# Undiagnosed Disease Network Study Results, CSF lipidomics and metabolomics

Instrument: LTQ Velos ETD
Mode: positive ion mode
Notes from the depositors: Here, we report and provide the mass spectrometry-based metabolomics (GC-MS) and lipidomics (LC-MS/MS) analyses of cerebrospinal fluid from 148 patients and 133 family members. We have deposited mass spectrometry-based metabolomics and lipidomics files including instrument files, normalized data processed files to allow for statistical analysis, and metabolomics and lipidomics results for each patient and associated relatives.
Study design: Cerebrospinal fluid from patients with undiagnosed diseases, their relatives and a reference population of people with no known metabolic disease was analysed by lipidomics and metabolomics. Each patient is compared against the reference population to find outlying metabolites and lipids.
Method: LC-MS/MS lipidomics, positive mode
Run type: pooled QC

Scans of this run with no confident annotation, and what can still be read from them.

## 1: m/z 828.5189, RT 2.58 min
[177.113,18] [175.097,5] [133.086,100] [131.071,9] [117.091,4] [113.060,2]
C36H78NO19+; most likely C36H74O19 as [M+NH4]+. No structure assigned. (p = 0.74).
Chance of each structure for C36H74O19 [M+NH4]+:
OCCOCCOCCOCCOCCOCCOCCOCCOCCOCCOCCOCCOCCOCCOCCOCCOCCOCCO, p=0.30
none of these, p=0.70
Peak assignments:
131.071: C6H11O3+
133.086: C6H13O3+
175.097: C8H15O4+
177.113: C8H17O4+

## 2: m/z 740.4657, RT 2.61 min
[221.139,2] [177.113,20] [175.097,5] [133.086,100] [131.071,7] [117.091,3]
[M+NH4]+ of C32H66O17; probably HO-PEG16-OH, OCCOCCOCCOCCOCCOCCOCCOCCOCCOCCOCCOCCOCCOCCOCCOCCO or a near isomer. (p = 0.76).
Chance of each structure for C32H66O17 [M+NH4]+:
HO-PEG16-OH, OCCOCCOCCOCCOCCOCCOCCOCCOCCOCCOCCOCCOCCOCCOCCOCCO, p=0.49
CCOC(O)COCCOCCOCCOCCOCCOCCOCCOCCOCCOCCOCCOCCOCCOCCO, p=0.03
none of these, p=0.48
Peak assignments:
131.071: C6H11O3+
133.086: C6H13O3+
175.097: C8H15O4+
177.113: C8H17O4+

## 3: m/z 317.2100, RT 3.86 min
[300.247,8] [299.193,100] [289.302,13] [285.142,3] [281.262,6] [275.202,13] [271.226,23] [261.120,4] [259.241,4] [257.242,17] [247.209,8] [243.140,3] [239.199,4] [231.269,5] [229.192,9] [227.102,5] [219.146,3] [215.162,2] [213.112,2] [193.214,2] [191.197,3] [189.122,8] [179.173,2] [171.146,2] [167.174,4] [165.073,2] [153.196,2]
Composition C18H30NaO3+; not identified further. This ion alone may not settle the call.

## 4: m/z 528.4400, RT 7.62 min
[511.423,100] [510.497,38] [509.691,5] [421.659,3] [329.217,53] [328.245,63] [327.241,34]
Ion formula probably C27H60NO8+. What was isolated is the M+2 isotope of that ion.

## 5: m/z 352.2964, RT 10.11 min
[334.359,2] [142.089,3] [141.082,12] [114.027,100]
Ion formula probably C20H38N3O2+. Much of the strong signal is not assigned to this ion.

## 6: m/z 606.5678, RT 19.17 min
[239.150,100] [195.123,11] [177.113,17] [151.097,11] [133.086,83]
Ion formula probably C35H76NO6+. (p = 0.67).
Chance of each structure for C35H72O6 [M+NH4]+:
CCCCCCCCCCCCCCCCCCCCCCCCCOCCOCCOCCOCCOCCO (in silico), p=0.17
none of these, p=0.83
Peak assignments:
151.097: C6H15O4+
195.123: C8H19O5+
239.150: C10H23O6+

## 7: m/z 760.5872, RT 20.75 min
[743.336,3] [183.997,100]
Ion formula probably C42H83NO8P+. A better scan would help confirm this. Much of the strong signal is not assigned to this ion.

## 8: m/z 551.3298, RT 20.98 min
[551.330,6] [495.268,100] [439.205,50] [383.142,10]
C34H48O4P+; most likely C34H47O4P as [M+H]+. No structure assigned. (p = 0.75).
Chance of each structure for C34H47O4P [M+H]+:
bis(2,4-ditert-butylphenyl) phenyl phosphate, CC(C)(C)c1ccc(OP(=O)(Oc2ccccc2)Oc2ccc(C(C)(C)C)cc2C(C)(C)C)c(C(C)(C)C)c1, p=0.28
CC(C)(C)c1ccc(OP(=O)(Oc2ccc(C(C)(C)C)cc2)Oc2ccc(C(C)(C)C)cc2C(C)(C)C)cc1 (in silico), p=0.03
none of these, p=0.69
Peak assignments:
383.142: C22H24O4P+
439.205: C26H32O4P+
495.268: C30H40O4P+
551.330: C34H48O4P+ (precursor)

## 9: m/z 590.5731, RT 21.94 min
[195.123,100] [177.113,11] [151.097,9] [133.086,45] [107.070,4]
Ion formula probably C35H76NO5+. (p = 0.54).
Peak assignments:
107.070: C4H11O3+
151.097: C6H15O4+
195.123: C8H19O5+

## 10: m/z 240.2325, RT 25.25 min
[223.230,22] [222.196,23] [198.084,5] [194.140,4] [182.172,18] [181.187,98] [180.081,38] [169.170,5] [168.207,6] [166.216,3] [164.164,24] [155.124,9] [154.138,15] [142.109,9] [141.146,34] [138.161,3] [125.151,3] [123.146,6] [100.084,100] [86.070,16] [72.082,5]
Small ions: 169.170 C10H21N2+, 72.082 C4H10N+.

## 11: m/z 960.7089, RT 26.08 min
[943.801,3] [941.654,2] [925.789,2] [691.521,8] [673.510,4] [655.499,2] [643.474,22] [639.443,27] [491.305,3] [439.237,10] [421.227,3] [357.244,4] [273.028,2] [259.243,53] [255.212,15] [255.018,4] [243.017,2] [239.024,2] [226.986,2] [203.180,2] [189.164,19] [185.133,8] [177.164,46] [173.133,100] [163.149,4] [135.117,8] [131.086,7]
Ion formula probably C63H94NO6+. (p = 0.72).
Peak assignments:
131.086: C10H11+
135.117: C10H15+
163.149: C12H19+
173.133: C13H17+
177.164: C13H21+
185.133: C14H17+
189.164: C14H21+
255.212: C19H27+
259.243: C19H31+
357.244: C23H33O3+
639.443: C43H59O4+
643.474: C43H63O4+
